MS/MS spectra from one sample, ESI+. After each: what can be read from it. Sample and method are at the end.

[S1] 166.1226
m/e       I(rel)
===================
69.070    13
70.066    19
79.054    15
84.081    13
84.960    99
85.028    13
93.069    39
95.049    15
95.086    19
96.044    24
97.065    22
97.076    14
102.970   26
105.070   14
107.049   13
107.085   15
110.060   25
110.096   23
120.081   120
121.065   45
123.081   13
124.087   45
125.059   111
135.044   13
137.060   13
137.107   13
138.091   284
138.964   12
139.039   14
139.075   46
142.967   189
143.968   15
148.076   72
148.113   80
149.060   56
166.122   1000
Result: The ion is C10H16NO+. Retention time: 1.1 min.

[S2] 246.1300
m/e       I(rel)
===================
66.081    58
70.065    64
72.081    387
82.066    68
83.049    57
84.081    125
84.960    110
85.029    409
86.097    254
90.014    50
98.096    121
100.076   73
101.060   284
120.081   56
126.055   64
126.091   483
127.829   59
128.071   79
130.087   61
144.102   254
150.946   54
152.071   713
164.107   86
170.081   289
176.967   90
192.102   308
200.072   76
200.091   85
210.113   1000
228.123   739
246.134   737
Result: Small ions: 120.081 C8H10N+, 86.097 C5H12N+, 84.081 C5H10N+, 82.066 C5H8N+, 72.081 C4H10N+, 70.065 C4H8N+. Possible markers: 86.097 (leucine or isoleucine immonium). No formula scored well. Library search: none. Retention time: 0.8 min.

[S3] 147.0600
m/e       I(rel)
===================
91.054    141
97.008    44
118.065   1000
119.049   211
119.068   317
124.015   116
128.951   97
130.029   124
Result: No formula scored well. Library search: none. Retention time: 0.9 min.

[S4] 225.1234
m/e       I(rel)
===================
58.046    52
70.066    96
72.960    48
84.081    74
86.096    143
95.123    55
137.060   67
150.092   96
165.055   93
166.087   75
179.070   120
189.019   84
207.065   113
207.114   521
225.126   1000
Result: Mass differences fit H2O to 207.114, C2H5NO2 to 150.092. Tentative formulas, best first: C11H17N2O3+ (49% of fragment height). If right, neutral C11H16N2O3, [M+H]+. Assuming C11H17N2O3+: fragment formulas: 207.114 C11H15N2O2+, 179.070 C10H11O3+, 166.087 C9H12NO2+, 165.055 C9H9O3+, 150.092 C9H12NO+, 137.060 C8H9O2+, 86.096 C5H12N+, 84.081 C5H10N+, 70.066 C4H8N+. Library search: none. Retention time: 1.0 min.

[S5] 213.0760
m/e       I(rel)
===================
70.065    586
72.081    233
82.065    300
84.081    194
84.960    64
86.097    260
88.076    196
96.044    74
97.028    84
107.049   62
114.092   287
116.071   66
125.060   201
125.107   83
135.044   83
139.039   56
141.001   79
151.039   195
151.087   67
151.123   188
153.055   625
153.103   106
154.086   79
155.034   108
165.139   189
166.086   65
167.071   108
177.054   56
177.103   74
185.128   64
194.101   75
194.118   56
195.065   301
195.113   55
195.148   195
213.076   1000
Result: Mass differences fit H2O to 195.065, CH2O2 to 167.071, C2H4O2 to 153.055. Small ions: 167.071 C9H11O3+, 155.034 C7H7O4+, 153.055 C8H9O3+, 139.039 C7H7O3+, 125.060 C7H9O2+, 107.049 C7H7O+, 97.028 C5H5O2+, 96.044 C5H6NO+, 82.065 C5H8N+, 70.065 C4H8N+. Possible markers: 70.065 (proline immonium). No formula scored well. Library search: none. Retention time: 0.8 min.

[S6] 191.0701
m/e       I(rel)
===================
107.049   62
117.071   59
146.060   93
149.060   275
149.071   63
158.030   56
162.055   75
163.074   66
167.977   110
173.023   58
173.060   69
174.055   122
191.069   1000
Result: Best ion formula, uncertain: C11H11O3+. Retention time: 1.4 min.

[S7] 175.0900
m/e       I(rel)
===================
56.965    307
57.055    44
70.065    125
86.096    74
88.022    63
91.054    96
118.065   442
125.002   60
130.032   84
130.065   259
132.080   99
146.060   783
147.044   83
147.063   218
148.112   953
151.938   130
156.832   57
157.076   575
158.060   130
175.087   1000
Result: Small ions: 86.096 C5H12N+, 70.065 C4H8N+. No formula scored well. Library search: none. Retention time: 0.8 min.

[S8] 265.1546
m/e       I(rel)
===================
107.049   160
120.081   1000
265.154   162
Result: Best ion formula, uncertain: C14H21N2O3+. (p = 0.74). Retention time: 1.4 min.
Fragment ions: 107.049: C7H7O+; 120.081: C8H10N+; 265.154: C14H21N2O3+ precursor
Structure candidates for C14H20N2O3 [M+H]+, most likely first: Phenylalanylvaline, CC(C)C(NC(=O)C(N)Cc1ccccc1)C(=O)O 0.13; Phenamide, CC(C)(N)CC(=O)NC(Cc1ccccc1)C(=O)O 0.05; CC(C)(C)OC(=O)NC(Cc1ccccc1)C(N)=O 0.03; other 0.79

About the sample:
Species: Homo sapiens
Acquired on: Q Exactive
Study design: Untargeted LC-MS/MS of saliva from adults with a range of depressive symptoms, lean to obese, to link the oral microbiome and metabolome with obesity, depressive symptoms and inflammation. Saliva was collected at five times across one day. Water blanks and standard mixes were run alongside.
Time: waking
Material: saliva
Extract: 80% methanol
Title: SEED - Saliva Dataset
